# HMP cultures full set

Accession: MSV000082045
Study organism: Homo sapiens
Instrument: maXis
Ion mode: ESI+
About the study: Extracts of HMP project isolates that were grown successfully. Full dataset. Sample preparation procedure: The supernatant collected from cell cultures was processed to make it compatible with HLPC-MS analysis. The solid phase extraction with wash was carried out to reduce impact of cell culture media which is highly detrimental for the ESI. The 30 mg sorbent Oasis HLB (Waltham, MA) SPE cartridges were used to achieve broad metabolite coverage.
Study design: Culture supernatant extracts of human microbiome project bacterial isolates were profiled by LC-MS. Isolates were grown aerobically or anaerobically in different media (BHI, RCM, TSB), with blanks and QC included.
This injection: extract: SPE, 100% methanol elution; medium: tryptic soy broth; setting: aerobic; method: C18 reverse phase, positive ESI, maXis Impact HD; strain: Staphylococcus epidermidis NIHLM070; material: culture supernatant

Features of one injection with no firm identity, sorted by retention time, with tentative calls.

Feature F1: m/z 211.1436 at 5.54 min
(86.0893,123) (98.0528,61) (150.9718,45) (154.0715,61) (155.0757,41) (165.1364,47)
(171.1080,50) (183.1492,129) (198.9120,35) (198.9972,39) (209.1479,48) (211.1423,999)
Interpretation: Ion C11H19N2O2+, likely [M+H]+ of C11H18N2O2; structure open.

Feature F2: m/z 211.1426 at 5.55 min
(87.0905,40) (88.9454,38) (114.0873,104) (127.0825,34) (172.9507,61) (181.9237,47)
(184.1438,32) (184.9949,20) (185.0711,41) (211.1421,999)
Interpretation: Ion formula C11H19N2O2+; adduct and structure open. A better scan would help confirm this.

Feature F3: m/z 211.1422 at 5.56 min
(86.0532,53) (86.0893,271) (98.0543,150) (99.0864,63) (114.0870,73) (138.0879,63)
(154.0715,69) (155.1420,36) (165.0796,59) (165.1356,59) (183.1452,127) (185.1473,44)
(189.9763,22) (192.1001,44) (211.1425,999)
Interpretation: Ion formula C11H19N2O2+; adduct and structure open. A better scan would help confirm this.

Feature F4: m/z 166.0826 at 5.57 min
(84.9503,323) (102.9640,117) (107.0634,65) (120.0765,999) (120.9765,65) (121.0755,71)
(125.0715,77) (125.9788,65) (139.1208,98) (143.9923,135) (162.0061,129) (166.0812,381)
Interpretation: Losses from the precursor: CH2O2 to 120.0765. Fragments with one fitting formula: 121.0755 C7H9N2+.

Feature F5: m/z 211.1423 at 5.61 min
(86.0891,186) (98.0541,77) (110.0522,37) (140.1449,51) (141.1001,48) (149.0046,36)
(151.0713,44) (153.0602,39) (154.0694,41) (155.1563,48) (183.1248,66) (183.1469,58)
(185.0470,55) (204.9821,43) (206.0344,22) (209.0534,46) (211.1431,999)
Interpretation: Ion formula probably C11H19N2O2+. A better scan would help confirm this.

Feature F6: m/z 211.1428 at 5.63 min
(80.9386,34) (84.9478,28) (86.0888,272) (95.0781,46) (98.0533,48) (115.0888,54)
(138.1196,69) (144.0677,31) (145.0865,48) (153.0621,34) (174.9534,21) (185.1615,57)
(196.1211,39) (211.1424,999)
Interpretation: Ion formula C11H19N2O2+; adduct and structure open. A better scan would help confirm this.

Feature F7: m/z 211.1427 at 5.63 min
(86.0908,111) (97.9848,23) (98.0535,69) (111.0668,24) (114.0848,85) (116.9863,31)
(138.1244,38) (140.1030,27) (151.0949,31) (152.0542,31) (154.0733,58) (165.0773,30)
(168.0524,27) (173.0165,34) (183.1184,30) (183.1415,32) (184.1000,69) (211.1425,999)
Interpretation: Ion formula C11H19N2O2+; adduct and structure open. A better scan would help confirm this.

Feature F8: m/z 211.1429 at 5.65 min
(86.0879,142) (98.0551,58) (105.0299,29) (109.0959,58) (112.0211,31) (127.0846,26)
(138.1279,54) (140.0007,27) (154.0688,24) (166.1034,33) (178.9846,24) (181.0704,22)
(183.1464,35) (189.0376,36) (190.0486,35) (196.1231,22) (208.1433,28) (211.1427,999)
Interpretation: Ion formula probably C11H19N2O2+. A better scan would help confirm this.

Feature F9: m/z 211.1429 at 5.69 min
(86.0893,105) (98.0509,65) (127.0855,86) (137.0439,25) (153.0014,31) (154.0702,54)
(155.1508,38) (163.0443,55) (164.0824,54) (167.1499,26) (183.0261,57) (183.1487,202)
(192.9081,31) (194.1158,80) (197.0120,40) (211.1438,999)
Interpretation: Ion formula C11H19N2O2+; adduct and structure open. A better scan would help confirm this.

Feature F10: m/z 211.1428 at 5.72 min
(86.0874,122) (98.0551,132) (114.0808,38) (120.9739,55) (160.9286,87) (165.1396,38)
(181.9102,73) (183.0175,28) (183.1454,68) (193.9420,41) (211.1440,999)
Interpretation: Ion formula C11H19N2O2+; adduct and structure open. A better scan would help confirm this.

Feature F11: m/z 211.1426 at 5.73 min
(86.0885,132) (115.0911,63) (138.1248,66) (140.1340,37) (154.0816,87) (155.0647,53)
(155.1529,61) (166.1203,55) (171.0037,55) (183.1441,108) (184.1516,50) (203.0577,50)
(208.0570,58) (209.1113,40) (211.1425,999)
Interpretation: Ion formula C11H19N2O2+; adduct and structure open. A better scan would help confirm this.

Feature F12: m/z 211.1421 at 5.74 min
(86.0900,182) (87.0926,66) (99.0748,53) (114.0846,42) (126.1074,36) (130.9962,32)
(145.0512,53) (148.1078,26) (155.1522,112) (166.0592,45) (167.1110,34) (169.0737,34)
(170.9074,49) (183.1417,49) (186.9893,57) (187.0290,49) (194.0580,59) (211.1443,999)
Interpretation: Ion formula C11H19N2O2+; adduct and structure open. A better scan would help confirm this.

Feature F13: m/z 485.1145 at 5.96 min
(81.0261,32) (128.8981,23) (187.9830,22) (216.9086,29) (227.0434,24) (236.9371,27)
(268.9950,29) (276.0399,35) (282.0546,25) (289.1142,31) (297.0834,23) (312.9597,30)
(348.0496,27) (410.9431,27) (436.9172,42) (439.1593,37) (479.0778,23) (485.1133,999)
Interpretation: Ion formula probably C23H21F3N2NaO3S+. Another ion of the same compound would help confirm this. (p = 0.56)

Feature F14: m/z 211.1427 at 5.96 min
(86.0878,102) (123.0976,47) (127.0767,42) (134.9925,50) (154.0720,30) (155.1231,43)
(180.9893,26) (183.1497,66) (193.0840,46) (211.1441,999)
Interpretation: Ion formula probably C11H19N2O2+. A better scan would help confirm this.

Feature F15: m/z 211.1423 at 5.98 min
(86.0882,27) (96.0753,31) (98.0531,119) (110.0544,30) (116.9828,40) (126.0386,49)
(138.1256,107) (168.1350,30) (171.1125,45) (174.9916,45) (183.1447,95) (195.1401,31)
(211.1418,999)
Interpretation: Ion formula probably C11H19N2O2+. A better scan would help confirm this.

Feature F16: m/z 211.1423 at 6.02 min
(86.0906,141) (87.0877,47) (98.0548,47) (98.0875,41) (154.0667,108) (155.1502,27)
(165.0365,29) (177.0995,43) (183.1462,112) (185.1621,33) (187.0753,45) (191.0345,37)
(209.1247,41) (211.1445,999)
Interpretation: Ion formula C11H19N2O2+; adduct and structure open. A better scan would help confirm this.

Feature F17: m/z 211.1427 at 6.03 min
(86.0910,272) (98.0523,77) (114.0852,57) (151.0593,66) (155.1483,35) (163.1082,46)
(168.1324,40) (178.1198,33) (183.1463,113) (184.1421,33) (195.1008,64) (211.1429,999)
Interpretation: Ion formula probably C11H19N2O2+. A better scan would help confirm this.

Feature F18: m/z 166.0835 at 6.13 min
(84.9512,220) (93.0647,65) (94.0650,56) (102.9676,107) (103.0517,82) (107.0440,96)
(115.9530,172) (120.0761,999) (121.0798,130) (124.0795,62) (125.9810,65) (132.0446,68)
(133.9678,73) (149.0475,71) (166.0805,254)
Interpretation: Fragments with one fitting formula: 94.0650 C6H8N+. Candidate ion formulas, none certain: C4H12N3O4+ (32% of fragment height).

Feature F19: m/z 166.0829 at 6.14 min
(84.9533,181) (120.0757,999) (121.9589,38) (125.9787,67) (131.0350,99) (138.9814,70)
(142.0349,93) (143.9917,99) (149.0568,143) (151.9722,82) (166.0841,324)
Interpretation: Losses from the precursor: NH3 to 149.0568. Candidate ion formulas, none certain: C4H12N3O4+ (27% of fragment height).

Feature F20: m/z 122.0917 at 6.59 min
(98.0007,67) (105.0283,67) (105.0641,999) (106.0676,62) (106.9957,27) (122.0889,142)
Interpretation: Ion formula probably C3H12N3O2+. A better scan would help confirm this.

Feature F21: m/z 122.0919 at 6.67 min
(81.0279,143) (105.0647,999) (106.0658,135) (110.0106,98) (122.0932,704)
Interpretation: Ion C3H12N3O2+, likely [M+H]+ of C3H11N3O2; structure open. A better scan would help confirm this. (p = 0.70).
Peak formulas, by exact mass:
  122.0932 C3H12N3O2+ (precursor)
  105.0647 C3H9N2O2+

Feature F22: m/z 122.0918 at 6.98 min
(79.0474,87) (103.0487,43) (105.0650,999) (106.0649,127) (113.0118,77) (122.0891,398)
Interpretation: Ion C3H12N3O2+, likely [M+H]+ of C3H11N3O2; structure open. A better scan would help confirm this. (p = 0.83).
Peak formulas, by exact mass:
  105.0650 C3H9N2O2+

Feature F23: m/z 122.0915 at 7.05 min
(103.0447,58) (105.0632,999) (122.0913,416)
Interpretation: Ion formula probably C3H12N3O2+. A better scan would help confirm this.

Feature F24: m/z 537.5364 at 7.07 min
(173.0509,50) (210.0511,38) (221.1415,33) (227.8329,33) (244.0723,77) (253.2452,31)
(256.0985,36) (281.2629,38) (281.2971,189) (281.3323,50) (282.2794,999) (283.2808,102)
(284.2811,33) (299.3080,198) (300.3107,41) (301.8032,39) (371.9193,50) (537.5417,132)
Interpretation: Ion C34H69N2O2+, likely [M+H]+ of C34H68N2O2; structure open. A better scan would help confirm this. (p = 0.74).
Peak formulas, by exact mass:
  282.2794 C18H36NO+
Ranked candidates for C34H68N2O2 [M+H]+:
  N-[2-(hexadecanoylamino)ethyl]hexadecanamide, CCCCCCCCCCCCCCCC(=O)NCCNC(=O)CCCCCCCCCCCCCCC (0.21)
  2-hexyl-N-[2-(2-hexyldecanoylamino)ethyl]decanamide, CCCCCCCCC(CCCCCC)C(=O)NCCNC(=O)C(CCCCCC)CCCCCCCC (0.04)
  something else (0.75)

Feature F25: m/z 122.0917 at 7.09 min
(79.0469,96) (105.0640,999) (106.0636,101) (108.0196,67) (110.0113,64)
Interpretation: Ion formula probably C3H12N3O2+. A better scan would help confirm this.
